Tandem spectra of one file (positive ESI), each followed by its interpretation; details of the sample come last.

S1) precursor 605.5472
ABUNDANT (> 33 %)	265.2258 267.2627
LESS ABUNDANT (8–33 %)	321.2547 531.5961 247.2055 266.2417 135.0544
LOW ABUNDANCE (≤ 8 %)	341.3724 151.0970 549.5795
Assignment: Best ion formula, uncertain: C39H73O4+. Eluted at 82.4 min.

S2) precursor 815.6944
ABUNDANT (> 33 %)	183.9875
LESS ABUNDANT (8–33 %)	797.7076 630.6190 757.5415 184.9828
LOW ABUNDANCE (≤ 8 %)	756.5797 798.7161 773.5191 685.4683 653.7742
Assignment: Best ion formula, uncertain: C47H96N2O6P+. Eluted at 82.5 min.

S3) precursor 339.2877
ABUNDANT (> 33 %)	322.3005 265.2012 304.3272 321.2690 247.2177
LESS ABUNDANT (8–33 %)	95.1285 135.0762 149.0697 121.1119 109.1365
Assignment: Ion formula C21H39O3+; adduct and structure open. This scan alone may not settle the call. Much of the strong signal is not assigned to this ion. Eluted at 81.2 min.

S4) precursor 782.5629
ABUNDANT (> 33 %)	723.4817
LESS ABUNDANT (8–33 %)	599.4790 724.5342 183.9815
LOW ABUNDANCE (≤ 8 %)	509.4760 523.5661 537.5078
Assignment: Best ion formula, uncertain: C42H82NNaO8P+. This scan alone may not settle the call. Eluted at 82.3 min.

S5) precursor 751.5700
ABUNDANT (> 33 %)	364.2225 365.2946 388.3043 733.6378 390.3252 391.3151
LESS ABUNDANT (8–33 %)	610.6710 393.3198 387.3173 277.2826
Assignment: Candidate ion formulas, none certain: C43H80N2O6P+ (score 0.13, explains 60%). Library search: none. Eluted at 80.7 min.

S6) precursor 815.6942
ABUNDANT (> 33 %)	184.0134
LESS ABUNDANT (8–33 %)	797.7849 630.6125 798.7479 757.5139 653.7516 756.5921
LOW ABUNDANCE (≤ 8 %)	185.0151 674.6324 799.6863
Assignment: Best ion formula, uncertain: C47H96N2O6P+. Eluted at 81.4 min.

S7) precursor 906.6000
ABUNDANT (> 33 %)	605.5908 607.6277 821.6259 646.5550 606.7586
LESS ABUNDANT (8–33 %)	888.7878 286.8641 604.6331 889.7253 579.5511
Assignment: Best ion formula, uncertain: C47H89NO13P+. Another ion of the same compound would help confirm this. Eluted at 82.1 min.

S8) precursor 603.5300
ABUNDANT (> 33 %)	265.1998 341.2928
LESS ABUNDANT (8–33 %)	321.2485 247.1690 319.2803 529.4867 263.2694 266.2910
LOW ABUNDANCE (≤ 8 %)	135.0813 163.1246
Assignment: Ion formula C39H71O4+; adduct and structure open. This scan alone may not settle the call. Much of the strong signal is not assigned to this ion. Eluted at 80.8 min.

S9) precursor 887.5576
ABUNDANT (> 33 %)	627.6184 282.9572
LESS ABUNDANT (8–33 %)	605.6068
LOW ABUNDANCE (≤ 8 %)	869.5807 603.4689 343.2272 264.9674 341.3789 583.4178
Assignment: Best ion formula, uncertain: C47H84O13P+. This scan alone may not settle the call. Eluted at 80.6 min.

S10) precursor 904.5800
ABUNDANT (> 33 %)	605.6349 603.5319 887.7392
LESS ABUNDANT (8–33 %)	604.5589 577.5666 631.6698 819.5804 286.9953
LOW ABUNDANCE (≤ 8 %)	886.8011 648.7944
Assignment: Best ion formula, uncertain: C45H88NNaO13P+. Another ion of the same compound would help confirm this. Eluted at 79.6 min.

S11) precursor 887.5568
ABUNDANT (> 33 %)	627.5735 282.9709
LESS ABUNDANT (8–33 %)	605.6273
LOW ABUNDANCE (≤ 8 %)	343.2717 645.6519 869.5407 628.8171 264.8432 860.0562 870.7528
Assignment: Ion formula C45H85NaO13P+; adduct and structure open. This scan alone may not settle the call. Eluted at 79.6 min.

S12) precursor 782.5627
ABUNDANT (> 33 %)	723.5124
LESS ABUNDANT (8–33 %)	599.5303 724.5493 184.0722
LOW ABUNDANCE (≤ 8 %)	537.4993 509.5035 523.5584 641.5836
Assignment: Best ion formula, uncertain: C44H81NO8P+. This scan alone may not settle the call. Much of the strong signal is not assigned to this ion. Eluted at 80.0 min.

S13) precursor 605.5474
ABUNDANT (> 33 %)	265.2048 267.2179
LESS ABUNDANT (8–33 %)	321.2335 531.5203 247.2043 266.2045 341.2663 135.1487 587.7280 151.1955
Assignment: Ion formula C39H73O4+; adduct and structure open. This scan alone may not settle the call. Eluted at 81.3 min.

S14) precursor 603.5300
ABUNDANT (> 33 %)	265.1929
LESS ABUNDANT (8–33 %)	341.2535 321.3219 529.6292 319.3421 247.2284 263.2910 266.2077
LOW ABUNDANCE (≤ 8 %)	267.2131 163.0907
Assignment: Ion formula C39H71O4+; adduct and structure open. This scan alone may not settle the call. Eluted at 81.8 min.

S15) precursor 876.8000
ABUNDANT (> 33 %)	577.5406 603.5176 [C38H69NO4+•]
LESS ABUNDANT (8–33 %)	859.8492
LOW ABUNDANCE (≤ 8 %)	605.6188 [C41H81O2+]
Assignment: Best ion formula, uncertain: C55H106NO6+. This scan alone may not settle the call. Confidence 0.71. Eluted at 82.5 min.

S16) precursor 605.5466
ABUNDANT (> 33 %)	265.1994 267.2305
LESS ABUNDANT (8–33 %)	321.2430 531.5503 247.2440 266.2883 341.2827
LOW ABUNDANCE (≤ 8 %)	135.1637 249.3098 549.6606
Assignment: Best ion formula, uncertain: C39H73O4+. This scan alone may not settle the call. Eluted at 80.2 min.

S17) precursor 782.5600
ABUNDANT (> 33 %)	723.5137
LESS ABUNDANT (8–33 %)	599.5422 724.5744 184.0206 [C5H7NNaO5+]
LOW ABUNDANCE (≤ 8 %)	523.5059 [C34H67O3+] 509.5552 641.6547 537.4743 602.7427
Assignment: Likely the lipid PC 34:1 (C42H82NO8P, [M+Na]+). This scan alone may not settle the call. Confidence 0.88. Eluted at 81.3 min.

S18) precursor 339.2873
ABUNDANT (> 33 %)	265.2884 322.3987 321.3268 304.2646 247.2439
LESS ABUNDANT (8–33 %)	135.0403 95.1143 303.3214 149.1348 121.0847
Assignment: Best ion formula, uncertain: C21H39O3+. Much of the strong signal is not assigned to this ion. Eluted at 78.9 min.

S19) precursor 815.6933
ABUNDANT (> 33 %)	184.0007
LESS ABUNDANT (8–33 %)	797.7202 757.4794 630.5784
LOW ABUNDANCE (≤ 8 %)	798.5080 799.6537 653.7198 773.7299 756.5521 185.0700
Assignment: Best ion formula, uncertain: C47H96N2O6P+. This scan alone may not settle the call. Eluted at 80.3 min.

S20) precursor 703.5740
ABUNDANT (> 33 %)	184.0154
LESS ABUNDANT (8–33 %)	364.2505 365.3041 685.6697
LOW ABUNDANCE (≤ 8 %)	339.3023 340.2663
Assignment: Candidate ion formulas, none certain: C46H75N2O3+ (score 0.25, explains 67%). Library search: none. Eluted at 81.9 min.

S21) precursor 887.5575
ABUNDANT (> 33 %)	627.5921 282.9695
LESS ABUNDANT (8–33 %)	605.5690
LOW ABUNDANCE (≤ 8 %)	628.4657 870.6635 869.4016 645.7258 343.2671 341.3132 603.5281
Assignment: Best ion formula, uncertain: C47H84O13P+. This scan alone may not settle the call. Eluted at 81.7 min.

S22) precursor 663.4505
ABUNDANT (> 33 %)	495.2628 [C30H40O4P+] 439.2008 [C26H32O4P+]
LESS ABUNDANT (8–33 %)	551.3260 [C34H48O4P+] 383.1383 [C22H24O4P+]
Assignment: [M+H]+ of C42H63O4P; probably Tris(2,4-di-tert-butylphenyl)phosphate, CC(C)(C)c1ccc(OP(=O)(Oc2ccc(C(C)(C)C)cc2C(C)(C)C)Oc2ccc(C(C)(C)C)cc2C(C)(C)C)c(C(C)(C)C)c1 or a near isomer. Likely class: Organic phosphoric acids and derivatives. Confidence 0.83. Eluted at 81.3 min.
Candidates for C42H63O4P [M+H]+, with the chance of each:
- Tris(2,4-di-tert-butylphenyl)phosphate, CC(C)(C)c1ccc(OP(=O)(Oc2ccc(C(C)(C)C)cc2C(C)(C)C)Oc2ccc(C(C)(C)C)cc2C(C)(C)C)c(C(C)(C)C)c1: 43%
- tris(3,5-ditert-butylphenyl) phosphate, CC(C)(C)c1cc(OP(=O)(Oc2cc(C(C)(C)C)cc(C(C)(C)C)c2)Oc2cc(C(C)(C)C)cc(C(C)(C)C)c2)cc(C(C)(C)C)c1: 3%
- none of these: 54%

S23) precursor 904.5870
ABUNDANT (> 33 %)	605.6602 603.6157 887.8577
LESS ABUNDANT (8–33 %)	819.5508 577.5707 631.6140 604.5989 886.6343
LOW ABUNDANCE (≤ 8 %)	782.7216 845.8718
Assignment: Best ion formula, uncertain: C47H87NO13P+. Eluted at 82.7 min.

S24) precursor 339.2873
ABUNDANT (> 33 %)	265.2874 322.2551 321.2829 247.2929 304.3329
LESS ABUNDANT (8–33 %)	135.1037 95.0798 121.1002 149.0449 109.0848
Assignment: Ion formula C21H39O3+; adduct and structure open. Much of the strong signal is not assigned to this ion. Eluted at 82.3 min.

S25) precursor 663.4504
ABUNDANT (> 33 %)	495.2626 [C30H40O4P+] 551.3254 [C34H48O4P+]
LESS ABUNDANT (8–33 %)	439.2007 [C26H32O4P+] 607.3892 [C38H56O4P+]
Assignment: [M+H]+ of C42H63O4P; probably Tris(2,4-di-tert-butylphenyl)phosphate, CC(C)(C)c1ccc(OP(=O)(Oc2ccc(C(C)(C)C)cc2C(C)(C)C)Oc2ccc(C(C)(C)C)cc2C(C)(C)C)c(C(C)(C)C)c1 or a near isomer. Likely class: Organic phosphoric acids and derivatives. Confidence 0.75. Eluted at 82.4 min.
Candidates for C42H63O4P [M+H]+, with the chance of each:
- Tris(2,4-di-tert-butylphenyl)phosphate, CC(C)(C)c1ccc(OP(=O)(Oc2ccc(C(C)(C)C)cc2C(C)(C)C)Oc2ccc(C(C)(C)C)cc2C(C)(C)C)c(C(C)(C)C)c1: 43%
- tris(3,5-ditert-butylphenyl) phosphate, CC(C)(C)c1cc(OP(=O)(Oc2cc(C(C)(C)C)cc(C(C)(C)C)c2)Oc2cc(C(C)(C)C)cc(C(C)(C)C)c2)cc(C(C)(C)C)c1: 4%
- none of these: 53%

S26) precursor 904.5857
ABUNDANT (> 33 %)	605.5766
LESS ABUNDANT (8–33 %)	603.5862 887.6587 577.5818 819.4977 [C42H76O13P+] 604.5988 [C40H78NO2+] 768.6552 631.5959
LOW ABUNDANCE (≤ 8 %)	286.9879 844.4372
Assignment: Best ion formula, uncertain: C47H87NO13P+. Likely class: Glycerophospholipids. Confidence 0.59. Eluted at 80.6 min.

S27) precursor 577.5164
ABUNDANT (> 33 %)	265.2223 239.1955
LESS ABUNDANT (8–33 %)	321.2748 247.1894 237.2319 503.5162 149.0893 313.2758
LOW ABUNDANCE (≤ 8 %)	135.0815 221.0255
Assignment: Ion formula C37H69O4+; adduct and structure open. This scan alone may not settle the call. Eluted at 81.2 min.

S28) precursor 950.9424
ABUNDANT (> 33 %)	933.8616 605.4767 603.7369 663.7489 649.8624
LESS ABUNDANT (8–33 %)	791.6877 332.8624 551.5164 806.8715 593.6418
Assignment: Best ion formula, uncertain: C61H124NO5+. This scan alone may not settle the call. Eluted at 79.1 min.

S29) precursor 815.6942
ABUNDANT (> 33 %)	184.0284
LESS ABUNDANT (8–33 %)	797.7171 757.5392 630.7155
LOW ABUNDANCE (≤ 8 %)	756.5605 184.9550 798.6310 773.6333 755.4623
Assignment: Best ion formula, uncertain: C47H96N2O6P+. Eluted at 79.3 min.

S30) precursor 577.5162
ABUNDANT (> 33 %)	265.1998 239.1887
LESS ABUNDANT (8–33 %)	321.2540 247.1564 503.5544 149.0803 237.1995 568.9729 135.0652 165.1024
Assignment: Ion formula C37H69O4+; adduct and structure open. This scan alone may not settle the call. Eluted at 79.0 min.

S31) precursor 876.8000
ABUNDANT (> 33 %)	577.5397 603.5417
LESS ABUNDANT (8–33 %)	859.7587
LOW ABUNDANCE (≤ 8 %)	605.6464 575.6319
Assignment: Best ion formula, uncertain: C55H106NO6+. This scan alone may not settle the call. Confidence 0.65. Eluted at 81.1 min.

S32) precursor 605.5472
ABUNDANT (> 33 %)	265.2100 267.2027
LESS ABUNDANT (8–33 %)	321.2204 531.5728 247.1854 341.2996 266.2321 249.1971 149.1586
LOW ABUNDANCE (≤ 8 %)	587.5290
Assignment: Ion formula C39H73O4+; adduct and structure open. This scan alone may not settle the call. Eluted at 79.2 min.

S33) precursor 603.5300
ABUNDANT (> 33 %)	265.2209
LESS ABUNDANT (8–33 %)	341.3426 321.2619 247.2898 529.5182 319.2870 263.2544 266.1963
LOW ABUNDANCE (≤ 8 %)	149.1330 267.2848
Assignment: Best ion formula, uncertain: C39H71O4+. This scan alone may not settle the call. Eluted at 79.7 min.

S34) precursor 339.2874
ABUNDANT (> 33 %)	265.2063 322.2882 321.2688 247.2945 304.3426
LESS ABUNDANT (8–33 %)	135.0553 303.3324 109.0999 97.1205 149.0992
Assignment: Best ion formula, uncertain: C21H39O3+. Much of the strong signal is not assigned to this ion. Eluted at 80.2 min.

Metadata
Organism: Homo sapiens
Instrument: LTQ Orbitrap Velos
Preparation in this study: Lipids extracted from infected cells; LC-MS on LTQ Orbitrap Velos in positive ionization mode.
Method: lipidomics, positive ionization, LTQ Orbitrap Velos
Strain: 2B4
Dose: MOI 5
Treatment: icSARS-CoV infection
Material: cells
Time: 72 h post-infection
Project: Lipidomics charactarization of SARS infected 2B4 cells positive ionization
Keywords: proteomics
Repository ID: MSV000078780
